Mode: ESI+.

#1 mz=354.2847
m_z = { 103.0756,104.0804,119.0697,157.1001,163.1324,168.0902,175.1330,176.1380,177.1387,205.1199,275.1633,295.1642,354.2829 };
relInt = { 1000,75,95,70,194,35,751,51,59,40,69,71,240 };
label = ["C5H11O2+","","C5H11O3+","C12H13+","C8H19O3+","","C9H19O3+","","","","","","precursor"]
Annotation: Tentatively CCCCOCCOCCOCOCCOCCOCCCC (C17H36O6, [M+NH4]+). Estimated probability 0.52. RT 4.1 min.
Chance of each structure for C17H36O6 [M+NH4]+: 0.52 CCCCOCCOCCOCOCCOCCOCCCC; 0.08 CC(C)COCCOCCOCOCCOCCOCC(C)C; 0.40 none of these

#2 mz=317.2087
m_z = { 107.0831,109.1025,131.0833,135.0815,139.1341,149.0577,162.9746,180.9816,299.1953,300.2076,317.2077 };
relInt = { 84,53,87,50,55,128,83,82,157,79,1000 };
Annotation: Best ion formula, uncertain: C18H30NaO3+. RT 4.6 min.

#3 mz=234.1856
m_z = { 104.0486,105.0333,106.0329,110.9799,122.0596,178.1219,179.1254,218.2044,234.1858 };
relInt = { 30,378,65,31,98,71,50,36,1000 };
label = ["C7H6N+","C7H5O+","","","C7H8NO+","C11H16NO+ (C4H8 lost)","","","precursor"]
Annotation: Tentatively N,N-dibutylbenzamide, CCCCN(CCCC)C(=O)c1ccccc1 (C15H23NO, [M+H]+). Estimated probability 0.51. RT 4.5 min.
Chance of each structure for C15H23NO [M+H]+: 0.51 N,N-dibutylbenzamide, CCCCN(CCCC)C(=O)c1ccccc1; 0.49 none of these

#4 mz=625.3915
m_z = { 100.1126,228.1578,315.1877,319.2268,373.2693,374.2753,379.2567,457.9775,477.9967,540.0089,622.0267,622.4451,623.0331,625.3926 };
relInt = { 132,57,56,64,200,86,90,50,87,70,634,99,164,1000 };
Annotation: Best ion formula, uncertain: C34H57O10+. This spectrum alone may not be enough to confirm it. Much of the strong signal is not assigned to this ion. RT 5.4 min.

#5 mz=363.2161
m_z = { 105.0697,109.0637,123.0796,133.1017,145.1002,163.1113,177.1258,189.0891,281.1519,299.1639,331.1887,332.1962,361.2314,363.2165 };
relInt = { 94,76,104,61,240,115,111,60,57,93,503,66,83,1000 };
label = ["C8H9+","C7H9O+","C8H11O+","C10H13+","C11H13+","C11H15O+","","","C19H21O2+ (C2H10O3 lost)","C19H23O3+ (C2H8O2 lost)","C20H27O4+ (CH4O lost)","C20H28O4+•","","precursor"]
Annotation: C21H31O5+; most likely C21H30O5 as [M+H]+. No structure assigned. Estimated probability 0.83. RT 3.6 min.

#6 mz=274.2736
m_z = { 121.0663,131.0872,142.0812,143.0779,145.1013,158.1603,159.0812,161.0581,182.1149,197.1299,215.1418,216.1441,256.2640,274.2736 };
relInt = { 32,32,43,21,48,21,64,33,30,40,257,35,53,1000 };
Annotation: Composition C16H36NO2+; not identified further. A better scan would help confirm this. RT 3.3 min.

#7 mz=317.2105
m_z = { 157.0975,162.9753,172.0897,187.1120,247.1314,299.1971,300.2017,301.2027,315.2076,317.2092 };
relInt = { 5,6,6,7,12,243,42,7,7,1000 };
label = ["","","","","C13H20NaO3+ (C5H10 lost)","C18H28NaO2+ (H2O lost)","","","",""]
Annotation: C18H30NaO3+; most likely C18H30O3 as [M+Na]+. No structure assigned. A better scan would help confirm this. Estimated probability 0.78. RT 4.7 min.

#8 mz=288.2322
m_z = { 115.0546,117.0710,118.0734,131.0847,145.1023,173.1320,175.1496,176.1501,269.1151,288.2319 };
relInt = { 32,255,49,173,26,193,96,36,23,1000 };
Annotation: Composition C19H30NO+; not identified further. A better scan would help confirm this. RT 4.4 min.

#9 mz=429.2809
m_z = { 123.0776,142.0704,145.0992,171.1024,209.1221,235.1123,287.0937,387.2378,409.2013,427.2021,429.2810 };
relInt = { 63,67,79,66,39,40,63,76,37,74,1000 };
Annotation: Best ion formula, uncertain: C21H42NaO7+. Another ion of the same compound would help confirm this. RT 3.5 min.

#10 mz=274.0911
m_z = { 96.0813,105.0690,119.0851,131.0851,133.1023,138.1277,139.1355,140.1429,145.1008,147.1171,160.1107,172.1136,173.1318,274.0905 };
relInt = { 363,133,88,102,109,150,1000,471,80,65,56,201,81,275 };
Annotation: By mass alone: 147.1171 C11H15+, 145.1008 C11H13+, 131.0851 C10H11+, 119.0851 C9H11+, 96.0813 C6H10N+. RT 4.2 min.

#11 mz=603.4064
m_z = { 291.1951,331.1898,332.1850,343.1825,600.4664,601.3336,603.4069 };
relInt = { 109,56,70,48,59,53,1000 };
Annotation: Composition C30H60NaO10+; not identified further. Another ion of the same compound would help confirm this. RT 4.9 min.

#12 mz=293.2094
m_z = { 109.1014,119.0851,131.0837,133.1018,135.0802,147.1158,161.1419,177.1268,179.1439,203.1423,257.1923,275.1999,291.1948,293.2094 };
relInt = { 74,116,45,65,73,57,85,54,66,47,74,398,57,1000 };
label = ["C8H13+","C9H11+","","C10H13+","C9H11O+","C11H15+","","C12H17O+","C12H19O+","C14H19O+ (C4H10O2 lost)","","C18H27O2+ (H2O lost)","","precursor"]
Annotation: Best ion formula, uncertain: C18H29O3+. Estimated probability 0.81. RT 5.4 min.

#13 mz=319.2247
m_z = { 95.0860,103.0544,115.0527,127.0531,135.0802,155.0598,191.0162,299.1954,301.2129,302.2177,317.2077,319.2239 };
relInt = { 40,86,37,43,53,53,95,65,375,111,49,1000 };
label = ["C7H11+","C8H7+","","","C9H11O+","","","","C18H30NaO2+ (H2O lost)","","","precursor"]
Annotation: Tentatively the lipid FA 18:2;O (C18H32O3, [M+Na]+). Estimated probability 0.52. RT 5.3 min.

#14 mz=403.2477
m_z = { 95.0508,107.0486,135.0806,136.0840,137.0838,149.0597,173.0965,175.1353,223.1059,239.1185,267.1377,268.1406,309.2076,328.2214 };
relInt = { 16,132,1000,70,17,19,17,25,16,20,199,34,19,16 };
label = ["","C7H7O+","C9H11O+","","","","","","","","","","",""]
Annotation: Best ion formula, uncertain: C24H35O5+. Estimated probability 0.61. RT 4.3 min.

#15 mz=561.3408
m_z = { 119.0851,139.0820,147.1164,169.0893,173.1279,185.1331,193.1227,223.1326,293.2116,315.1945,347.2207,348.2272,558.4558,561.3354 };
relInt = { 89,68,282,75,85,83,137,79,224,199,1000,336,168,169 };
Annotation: By mass alone: 147.1164 C11H15+, 119.0851 C9H11+. RT 5.3 min.

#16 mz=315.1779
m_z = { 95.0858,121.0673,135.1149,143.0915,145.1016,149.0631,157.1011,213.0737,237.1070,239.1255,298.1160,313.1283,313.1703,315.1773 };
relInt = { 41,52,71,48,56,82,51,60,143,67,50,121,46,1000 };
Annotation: Best ion formula, uncertain: C14H28NaO6+. RT 2.9 min.

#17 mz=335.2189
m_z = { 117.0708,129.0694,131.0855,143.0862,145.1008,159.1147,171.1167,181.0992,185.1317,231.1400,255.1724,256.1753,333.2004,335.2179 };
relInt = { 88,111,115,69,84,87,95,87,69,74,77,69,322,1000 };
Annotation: Best ion formula, uncertain: C18H32NaO4+. A better scan would help confirm this. RT 4.0 min.

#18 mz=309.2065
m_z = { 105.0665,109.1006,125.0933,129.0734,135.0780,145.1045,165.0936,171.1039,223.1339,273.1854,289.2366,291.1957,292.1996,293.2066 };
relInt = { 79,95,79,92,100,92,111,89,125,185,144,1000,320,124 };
label = ["","C8H13+","","","","","","","C13H19O3+ (C5H10O lost)","C18H25O2+ (2 H2O lost)","","C18H27O3+ (H2O lost)","",""]
Annotation: C18H29O4+; most likely C18H28O4 as [M+H]+. No structure assigned. Estimated probability 0.84. RT 4.3 min.

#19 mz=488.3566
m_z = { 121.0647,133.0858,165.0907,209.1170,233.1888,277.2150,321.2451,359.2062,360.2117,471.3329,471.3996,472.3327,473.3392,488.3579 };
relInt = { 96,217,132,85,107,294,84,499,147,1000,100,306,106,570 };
label = ["C8H9O+","","C10H13O2+","C12H17O3+","C16H25O+ (piece *CCOc1ccc(C(C)(C)CC(C)(C)C)cc1)","","","C18H31O7+ (piece *c1ccc(OCCOCCOCCOCCOCCOCCO)cc1)","","C26H47O7+ (NH3 lost)","","","","precursor"]
Annotation: Likely CC(C)(C)CC(C)(C)c1ccc(OCCOCCOCCOCCOCCOCCO)cc1 (C26H46O7, [M+NH4]+). Class: Benzene and substituted derivatives. Estimated probability 0.75. RT 5.5 min.
Chance of each structure for C26H46O7 [M+NH4]+: 0.75 CC(C)(C)CC(C)(C)c1ccc(OCCOCCOCCOCCOCCOCCO)cc1; 0.25 none of these

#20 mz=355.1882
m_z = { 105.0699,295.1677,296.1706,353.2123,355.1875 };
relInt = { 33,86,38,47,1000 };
label = ["C8H9+","C18H24NaO2+ (C2H4O2 lost)","","","precursor"]
Annotation: C20H28NaO4+; most likely C20H28O4 as [M+Na]+. No structure assigned. Estimated probability 0.72. RT 3.7 min.
Chance of each structure for C20H28O4 [M+Na]+: 0.08 CC(=O)OC1CCC2C3CCC4=C(O)C(=O)CCC4C3CCC12C; 0.04 CC(=O)OC1CCC=C2C=CC(C)C(CCC3CCCC(=O)O3)C21 (in silico); 0.04 CC(=O)OC1CCC2C3CCC4=CC(=O)CCC4(O)C3CCC12C; 0.84 none of these

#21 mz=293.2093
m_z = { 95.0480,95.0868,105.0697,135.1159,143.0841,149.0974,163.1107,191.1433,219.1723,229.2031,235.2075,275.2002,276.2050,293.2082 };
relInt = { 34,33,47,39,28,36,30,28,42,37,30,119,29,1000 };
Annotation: By mass alone: 105.0697 C8H9+. RT 5.4 min.

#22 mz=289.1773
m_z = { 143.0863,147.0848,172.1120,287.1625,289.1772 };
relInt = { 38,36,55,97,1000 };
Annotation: Best ion formula, uncertain: C16H26NaO3+. A better scan would help confirm this. RT 4.2 min.

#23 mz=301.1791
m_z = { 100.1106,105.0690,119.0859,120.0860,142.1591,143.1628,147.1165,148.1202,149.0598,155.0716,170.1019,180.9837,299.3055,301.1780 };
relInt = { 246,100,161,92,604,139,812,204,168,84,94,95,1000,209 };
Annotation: By mass alone: 147.1165 C11H15+, 142.1591 C9H20N+, 119.0859 C9H11+. RT 3.3 min.

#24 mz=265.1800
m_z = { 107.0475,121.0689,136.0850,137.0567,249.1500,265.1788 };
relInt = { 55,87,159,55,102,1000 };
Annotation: Best ion formula, uncertain: C16H25O3+. RT 3.7 min.

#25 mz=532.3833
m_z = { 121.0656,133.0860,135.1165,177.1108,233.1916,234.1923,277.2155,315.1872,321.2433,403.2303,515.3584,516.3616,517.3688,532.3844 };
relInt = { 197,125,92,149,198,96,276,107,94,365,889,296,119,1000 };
label = ["C8H9O+","","C10H15+","","","","C18H29O2+","","","C20H35O8+","C28H51O8+ (NH3 lost)","","","precursor"]
Annotation: Best ion formula, uncertain: C28H54NO8+. Another ion of the same compound would help confirm this. Estimated probability 0.52. RT 5.4 min.

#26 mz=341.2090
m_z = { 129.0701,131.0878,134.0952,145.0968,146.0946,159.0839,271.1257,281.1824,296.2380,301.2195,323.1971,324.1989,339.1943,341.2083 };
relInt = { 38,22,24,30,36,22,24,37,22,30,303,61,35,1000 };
label = ["C10H9+","","","","","","","","","","C20H28NaO2+ (H2O lost)","","","precursor"]
Annotation: Best ion formula, uncertain: C20H30NaO3+. Estimated probability 0.68. RT 4.9 min.
Chance of each structure for C20H30O3 [M+Na]+: 0.38 (Ent-7alpha)-7-Hydroxy-8(14),15-pimaradien-19-oic acid, C=CC1(C)C=C2C(O)CC3C(C)(C(=O)O)CCCC3(C)C2CC1; 0.62 none of these

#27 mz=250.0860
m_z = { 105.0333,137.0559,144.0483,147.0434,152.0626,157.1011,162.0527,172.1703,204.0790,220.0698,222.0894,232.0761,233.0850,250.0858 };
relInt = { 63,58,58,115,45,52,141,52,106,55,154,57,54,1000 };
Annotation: C16H12NO2+; most likely C16H11NO2 as [M+H]+. No structure assigned. RT 3.8 min.

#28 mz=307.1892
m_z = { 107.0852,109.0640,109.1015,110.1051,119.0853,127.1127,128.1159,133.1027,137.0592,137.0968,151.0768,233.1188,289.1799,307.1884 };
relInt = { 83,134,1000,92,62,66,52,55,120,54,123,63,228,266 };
label = ["C8H11+","C7H9O+","C8H13+","","C9H11+","C8H15O+","","","C8H9O2+","C9H13O+","","","C18H25O3+ (H2O lost)","precursor"]
Annotation: Best ion formula, uncertain: C18H27O4+. A better scan would help confirm this. Estimated probability 0.88. RT 3.0 min.
Chance of each structure for C18H26O4 [M+H]+: 0.11 CC(=O)C=CC=C(C)C(=O)CC12OC1(C)CC(O)CC2(C)C; 0.03 CC1(C)CCCC(C)(C(=O)CCc2ccoc2)C1CC(=O)O; 0.86 none of these

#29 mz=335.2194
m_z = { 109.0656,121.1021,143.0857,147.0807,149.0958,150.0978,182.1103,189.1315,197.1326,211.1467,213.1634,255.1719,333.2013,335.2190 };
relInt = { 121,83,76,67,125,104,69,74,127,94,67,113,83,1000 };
label = ["C7H9O+","C9H13+","C11H11+","C10H11O+","C10H13O+","","","","C15H17+","C16H19+","C16H21+","","","precursor"]
Annotation: Best ion formula, uncertain: C18H32NaO4+. Estimated probability 0.87. RT 4.1 min.

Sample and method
Source: Cyanobacteria
Acquired on: maXis
Title: Cyanobacteria Plate 32 33 34
Repository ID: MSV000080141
